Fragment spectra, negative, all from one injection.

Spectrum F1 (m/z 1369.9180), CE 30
strong (>30%): 279.2332 [C18H31O2-]
medium (5-30%): 53.0689 152.9955 [C3H6O5P-] 161.9337 227.0017 227.2020 [C14H27O2-] 234.1676 253.2173 [C16H29O2-] 326.6778 327.6994 567.3956 577.5891
Assignment: Tentatively the lipid CL 66:5 (C75H136O17P2, [M-H]-). Estimated probability 0.51. Elutes at 1351 s.

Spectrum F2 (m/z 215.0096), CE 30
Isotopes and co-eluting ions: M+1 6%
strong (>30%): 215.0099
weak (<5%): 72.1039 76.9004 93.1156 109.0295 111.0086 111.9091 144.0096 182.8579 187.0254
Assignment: Tentative composition C10H3N2O4-. A better scan would help confirm this. Elutes at 1352 s.

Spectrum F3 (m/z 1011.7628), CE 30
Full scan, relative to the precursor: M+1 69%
strong (>30%): 255.2336 [C16H31O2-] 279.2328 [C18H31O2-] 281.2476 [C18H33O2-] 283.2642 [C18H35O2-]
medium (5-30%): 63.0772 70.8777 151.9538 214.8844 237.2000 357.0870 521.9443
Assignment: Likely formula C58H109O11P ([M-H]-, ion C58H108O11P-). Class: Glycerophospholipids. Estimated probability 0.85. Elutes at 1353 s.
Structure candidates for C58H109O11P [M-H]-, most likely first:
- CCCCCC=CCC=CCCCCCCCC(=O)OC(COC(=O)CCCCCCCCCCCCCCCCC)COP(=O)(O)OCC(CO)OC(=O)CCCCCCCCCCCCCCC, p=0.30
- CCCCCC=CCC=CCCCCCCCC(=O)OC(COC(=O)CCCCCCCCCCCCCCC)COP(=O)(O)OCC(CO)OC(=O)CCCCCCCCCCCCCCCCC, p=0.23
- not listed, p=0.47

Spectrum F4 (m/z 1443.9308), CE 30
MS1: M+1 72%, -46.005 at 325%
strong (>30%): 152.9958 279.2326 [C18H31O2-]
medium (5-30%): 78.9592 [O3P-] 108.9279 155.0981 253.2180 [C16H29O2-] 333.3501 509.3326 865.1084
Assignment: Tentative composition C79H138NaO17P2-. Class: Glycerophospholipids. This ion alone may not settle the call. Estimated probability 0.78. Elutes at 1353 s.

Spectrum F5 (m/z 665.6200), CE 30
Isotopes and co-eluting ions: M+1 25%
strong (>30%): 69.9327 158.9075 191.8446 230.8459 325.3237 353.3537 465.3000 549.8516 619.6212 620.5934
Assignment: Tentative composition C41H81N2O4-. Elutes at 1355 s.

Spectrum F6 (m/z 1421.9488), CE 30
strong (>30%): 152.9958 [C3H6O5P-] 253.2172 [C16H29O2-] 279.2328 [C18H31O2-]
medium (5-30%): 78.9590 [O3P-] 415.2250 [C21H36O6P-]
weak (<5%): 433.2346 669.4495 695.4641
Assignment: Likely formula C79H140O17P2 ([M-H]-, ion C79H139O17P2-). Class: Glycerophospholipids. Estimated probability 0.73. Elutes at 1360 s.

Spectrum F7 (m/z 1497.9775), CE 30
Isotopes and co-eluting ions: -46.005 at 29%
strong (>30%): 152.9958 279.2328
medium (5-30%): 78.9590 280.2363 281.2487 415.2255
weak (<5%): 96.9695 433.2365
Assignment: Tentative composition C85H141O17P2-. What was isolated is the M+2 isotope of that ion. Estimated probability 0.52. Elutes at 1361 s.

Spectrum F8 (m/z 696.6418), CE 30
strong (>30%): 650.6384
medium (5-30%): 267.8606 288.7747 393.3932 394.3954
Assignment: Tentative composition C43H84NO5-. What was isolated is the M+2 isotope of that ion. Elutes at 1362 s.

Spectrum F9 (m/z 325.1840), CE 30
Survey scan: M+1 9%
strong (>30%): 325.1842 [precursor]
medium (5-30%): 183.0119 [C8H7O3S- (C10H22 lost)]
weak (<5%): 91.8062 91.8112 103.1969
Assignment: Tentative composition C18H29O3S-. Class: Benzene and substituted derivatives. A better scan would help confirm this. Estimated probability 0.70. Elutes at 1364 s.
Structure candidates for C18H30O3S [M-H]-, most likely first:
- Dodecylbenzenesulfonic acid, CCCCCCCCCCCCc1ccc(S(=O)(=O)O)cc1, p=0.22
- 4-dodecan-3-ylbenzenesulfonic acid, CCCCCCCCCC(CC)c1ccc(S(=O)(=O)O)cc1, p=0.07
- 2-dodecylbenzenesulfonic acid, CCCCCCCCCCCCc1ccccc1S(=O)(=O)O, p=0.03
- not listed, p=0.68

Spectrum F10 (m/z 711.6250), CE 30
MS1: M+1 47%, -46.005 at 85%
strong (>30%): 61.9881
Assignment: Ranked ion formulas (unconfirmed): C42H83N2O6- 0.64. Elutes at 1364 s.

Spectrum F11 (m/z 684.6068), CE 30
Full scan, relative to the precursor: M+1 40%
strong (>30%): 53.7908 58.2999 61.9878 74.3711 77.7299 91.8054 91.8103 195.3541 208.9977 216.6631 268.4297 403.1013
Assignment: Tentative composition C42H83ClNO3-. This ion alone may not settle the call. Much of the strong signal is not assigned to this ion. Elutes at 1364 s.

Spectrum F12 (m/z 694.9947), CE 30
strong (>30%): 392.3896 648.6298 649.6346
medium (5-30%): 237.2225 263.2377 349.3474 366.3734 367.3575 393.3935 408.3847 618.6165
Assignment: Likely inorganic or metal-containing ion. A better scan would help confirm this. Estimated probability 0.78. The spectrum may be mixed. Elutes at 1365 s.

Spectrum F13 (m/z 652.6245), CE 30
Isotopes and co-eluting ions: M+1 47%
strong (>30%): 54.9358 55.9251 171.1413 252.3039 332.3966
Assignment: Tentative composition C41H82NO4-. Much of the strong signal is not assigned to this ion. Elutes at 1366 s.

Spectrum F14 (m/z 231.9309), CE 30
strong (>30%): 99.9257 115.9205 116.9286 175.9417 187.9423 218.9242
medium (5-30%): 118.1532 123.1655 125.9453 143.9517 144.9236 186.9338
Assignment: Likely inorganic or metal-containing ion. Estimated probability 0.80. Elutes at 1366 s.

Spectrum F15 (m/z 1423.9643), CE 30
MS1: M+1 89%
strong (>30%): 78.9590 [O3P-] 152.9957 [C3H6O5P-] 253.2172 [C16H29O2-] 279.2328 [C18H31O2-]
medium (5-30%): 96.9696 [H2O4P-] 255.2327 [C16H31O2-] 280.2368 281.2487 [C18H33O2-] 415.2249 [C21H36O6P-]
weak (<5%): 433.2349 [C21H38O7P-] 669.4473 695.4631 697.4753
Assignment: Likely formula C79H142O17P2 ([M-H]-, ion C79H141O17P2-). Class: Glycerophospholipids. Estimated probability 0.82. Elutes at 1371 s.

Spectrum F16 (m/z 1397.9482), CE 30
strong (>30%): 78.9589 [O3P-] 152.9960 [C3H6O5P-] 227.2021 [C14H27O2-] 279.2327 [C18H31O2-] 281.2488 [C18H33O2-]
medium (5-30%): 253.2179 [C16H29O2-] 415.2234 1039.0364
weak (<5%): 255.2324 [C16H31O2-] 731.2087 768.5083 1036.2800 1097.8676
Assignment: Tentatively the lipid CL 68:5 (C77H140O17P2, [M-H]-). Estimated probability 0.53. Elutes at 1371 s.

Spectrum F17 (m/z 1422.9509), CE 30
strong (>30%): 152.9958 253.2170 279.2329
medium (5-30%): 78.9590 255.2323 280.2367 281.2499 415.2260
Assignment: Tentative composition C79H139O17P2-. Class: Glycerophospholipids. What was isolated is the M+1 isotope of that ion. Estimated probability 0.79. Elutes at 1372 s.

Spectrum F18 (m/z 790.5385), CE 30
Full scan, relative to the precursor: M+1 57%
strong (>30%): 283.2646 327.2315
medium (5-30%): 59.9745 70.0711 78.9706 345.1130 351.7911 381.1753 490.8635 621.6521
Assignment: Tentative composition C45H77NO8P-. Elutes at 1373 s.

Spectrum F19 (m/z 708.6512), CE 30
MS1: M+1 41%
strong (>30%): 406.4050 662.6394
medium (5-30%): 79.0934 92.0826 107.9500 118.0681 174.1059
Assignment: Tentative composition C44H86NO5-. Elutes at 1374 s.

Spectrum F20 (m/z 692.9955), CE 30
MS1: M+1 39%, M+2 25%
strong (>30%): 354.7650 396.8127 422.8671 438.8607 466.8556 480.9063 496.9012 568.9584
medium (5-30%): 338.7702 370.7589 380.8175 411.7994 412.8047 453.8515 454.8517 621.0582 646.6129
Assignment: Likely inorganic or metal-containing ion. Estimated probability 0.80. Elutes at 1374 s.

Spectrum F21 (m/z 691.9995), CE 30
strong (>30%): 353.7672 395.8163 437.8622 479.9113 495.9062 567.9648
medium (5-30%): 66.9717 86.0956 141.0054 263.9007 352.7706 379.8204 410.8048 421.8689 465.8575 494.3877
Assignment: Likely inorganic or metal-containing ion. Estimated probability 0.80. Elutes at 1376 s.

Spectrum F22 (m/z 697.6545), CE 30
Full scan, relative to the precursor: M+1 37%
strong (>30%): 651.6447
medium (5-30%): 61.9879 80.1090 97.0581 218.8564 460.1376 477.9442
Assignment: Likely inorganic or metal-containing ion. Estimated probability 0.65. Elutes at 1376 s.

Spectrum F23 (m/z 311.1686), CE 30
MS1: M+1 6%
strong (>30%): 311.1687 [precursor]
medium (5-30%): 183.0116 [C8H7O3S- (C9H20 lost)]
weak (<5%): 55.0486 61.0184 66.0259 81.0944 178.2047 204.0697 251.0532 295.1473 296.1056
Assignment: Tentative composition C17H27O3S-. Estimated probability 0.60. Elutes at 1377 s.
Structure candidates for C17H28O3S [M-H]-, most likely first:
- C11-LAS, CCCCCCC(CCCC)c1ccc(S(=O)(=O)O)cc1, p=0.26
- 4-undecan-3-ylbenzenesulfonic acid, CCCCCCCCC(CC)c1ccc(S(=O)(=O)O)cc1, p=0.10
- 4-undecylbenzenesulfonic acid, CCCCCCCCCCCc1ccc(S(=O)(=O)O)cc1, p=0.03
- not listed, p=0.61

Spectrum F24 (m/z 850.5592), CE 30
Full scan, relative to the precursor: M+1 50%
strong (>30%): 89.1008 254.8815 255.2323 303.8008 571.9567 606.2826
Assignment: Tentatively the lipid PC 38:6 (C46H80NO8P, [M+HCOO]-). Much of the strong signal is not assigned to this ion. Elutes at 1379 s.

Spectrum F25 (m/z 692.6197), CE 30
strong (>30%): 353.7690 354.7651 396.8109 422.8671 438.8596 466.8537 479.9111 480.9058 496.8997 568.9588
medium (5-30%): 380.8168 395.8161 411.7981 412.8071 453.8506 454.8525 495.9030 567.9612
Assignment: Ion formula C43H82NO5-; adduct and structure open. Much of the strong signal is not assigned to this ion. The spectrum may be mixed. Elutes at 1379 s.

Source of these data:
Mass spectrometer: Thermo Q Exactive Orbitrap
Sample metadata: run type: pooled QC; method: negative mode; genotype: WT; material: Heart; treatment: Control Diet
Dataset: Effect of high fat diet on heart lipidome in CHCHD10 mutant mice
